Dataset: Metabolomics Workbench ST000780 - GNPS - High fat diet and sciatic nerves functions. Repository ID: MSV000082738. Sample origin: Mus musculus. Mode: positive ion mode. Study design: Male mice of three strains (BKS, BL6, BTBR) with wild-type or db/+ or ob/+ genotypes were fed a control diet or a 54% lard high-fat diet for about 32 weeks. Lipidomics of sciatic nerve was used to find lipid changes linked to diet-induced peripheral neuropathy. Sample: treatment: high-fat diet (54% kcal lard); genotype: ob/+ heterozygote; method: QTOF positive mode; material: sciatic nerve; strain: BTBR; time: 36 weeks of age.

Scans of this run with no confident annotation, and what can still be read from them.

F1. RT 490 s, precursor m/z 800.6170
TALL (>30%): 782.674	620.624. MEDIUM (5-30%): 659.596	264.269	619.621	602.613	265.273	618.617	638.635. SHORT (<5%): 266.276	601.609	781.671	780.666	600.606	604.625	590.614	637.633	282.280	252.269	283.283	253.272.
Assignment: The ion is C45H87NO8P+.

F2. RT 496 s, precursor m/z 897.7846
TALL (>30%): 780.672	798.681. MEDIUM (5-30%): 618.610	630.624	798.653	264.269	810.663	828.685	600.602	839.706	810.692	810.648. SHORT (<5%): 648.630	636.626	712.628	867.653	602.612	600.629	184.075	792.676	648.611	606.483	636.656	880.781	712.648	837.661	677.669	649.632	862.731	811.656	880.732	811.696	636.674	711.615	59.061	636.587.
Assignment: Probably HexCer 47:2;O2, C53H101NO8, as [M+NH4]+. This scan alone may not settle the call.

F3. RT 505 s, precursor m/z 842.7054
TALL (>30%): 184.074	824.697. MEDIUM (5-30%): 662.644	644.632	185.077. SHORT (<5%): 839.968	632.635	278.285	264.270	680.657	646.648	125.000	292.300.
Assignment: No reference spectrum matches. No confident formula. Neutral losses: H2O to 824.697, C6H12O6 to 662.644.

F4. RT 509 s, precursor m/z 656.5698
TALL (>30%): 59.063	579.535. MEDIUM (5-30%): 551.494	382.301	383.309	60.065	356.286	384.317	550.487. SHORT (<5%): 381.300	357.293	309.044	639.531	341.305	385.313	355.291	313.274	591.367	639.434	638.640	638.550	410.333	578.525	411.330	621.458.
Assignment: Ion formula probably C39H76NO6+. What was isolated is the M+2 isotope of that ion.

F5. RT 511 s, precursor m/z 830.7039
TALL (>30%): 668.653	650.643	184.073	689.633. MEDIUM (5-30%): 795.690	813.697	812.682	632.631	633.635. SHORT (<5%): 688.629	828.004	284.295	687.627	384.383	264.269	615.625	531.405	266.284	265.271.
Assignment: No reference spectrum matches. No confident formula. Neutral losses: C6H10O5 to 668.653, C6H12O6 to 650.643.

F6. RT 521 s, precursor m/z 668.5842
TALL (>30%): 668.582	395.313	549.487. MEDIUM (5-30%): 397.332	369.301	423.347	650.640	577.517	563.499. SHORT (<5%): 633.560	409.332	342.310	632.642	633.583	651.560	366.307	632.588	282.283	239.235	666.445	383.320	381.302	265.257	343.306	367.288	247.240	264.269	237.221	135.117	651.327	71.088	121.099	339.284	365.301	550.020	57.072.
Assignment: The ion is C40H78NO6+. Likely class: Glycerolipids.

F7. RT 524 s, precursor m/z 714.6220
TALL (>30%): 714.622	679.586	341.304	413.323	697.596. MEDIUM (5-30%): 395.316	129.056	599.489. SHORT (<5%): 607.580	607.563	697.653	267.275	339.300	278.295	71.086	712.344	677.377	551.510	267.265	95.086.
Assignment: Ion formula probably C42H84NO7+.

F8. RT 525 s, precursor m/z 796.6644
TALL (>30%): 796.659	523.397. MEDIUM (5-30%): 497.384	577.517	747.611. SHORT (<5%): 495.369	655.578	491.370	525.412	779.616	655.556	522.416	778.654	184.078	579.515	616.622	185.117	737.508	265.262	153.090	761.546	613.527	524.586	504.375	264.257	491.407	779.672	435.344	745.483	264.263.
Assignment: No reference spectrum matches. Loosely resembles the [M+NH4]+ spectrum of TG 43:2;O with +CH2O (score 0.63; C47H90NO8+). No confident formula.
